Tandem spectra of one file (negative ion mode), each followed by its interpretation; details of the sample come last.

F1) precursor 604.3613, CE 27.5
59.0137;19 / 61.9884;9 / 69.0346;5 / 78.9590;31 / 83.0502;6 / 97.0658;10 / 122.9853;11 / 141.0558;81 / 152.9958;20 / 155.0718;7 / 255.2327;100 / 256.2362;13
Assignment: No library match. Ranked ion formulas (unconfirmed): C30H55NO9P- (93% of fragment height). Top candidate: [M-H]- of C30H56NO9P. If C30H55NO9P-: main product ions: 155.0718 C8H11O3-, 141.0558 C7H9O3-, 122.9853 C2H4O4P-, 97.0658 C6H9O-, 83.0502 C5H7O-, 78.9590 O3P-, 69.0346 C4H5O-, 59.0137 C2H3O2-.

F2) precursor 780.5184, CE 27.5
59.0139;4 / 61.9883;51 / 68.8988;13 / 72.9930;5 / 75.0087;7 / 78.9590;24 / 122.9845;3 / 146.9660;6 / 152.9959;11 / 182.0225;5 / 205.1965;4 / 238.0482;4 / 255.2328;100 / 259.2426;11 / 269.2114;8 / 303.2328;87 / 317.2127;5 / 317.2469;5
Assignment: Best ion formula, uncertain: C43H75NO9P-.
Assigned peaks: 59.0139 C2H3O2-; 72.9930 C2HO3-; 75.0087 C2H3O3-; 78.9590 O3P-; 182.0225 C4H9NO5P-; 205.1965 C15H25-; 259.2426 C19H31-; 269.2114 C16H29O3-; 303.2328 C20H31O2-; 317.2127 C20H29O3-

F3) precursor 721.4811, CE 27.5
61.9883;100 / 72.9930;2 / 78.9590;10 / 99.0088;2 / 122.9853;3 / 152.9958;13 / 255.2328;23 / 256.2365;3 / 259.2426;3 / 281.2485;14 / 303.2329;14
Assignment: Best ion formula, uncertain: C41H70O8P-. Some main peaks are unassigned, so the spectrum may be mixed.
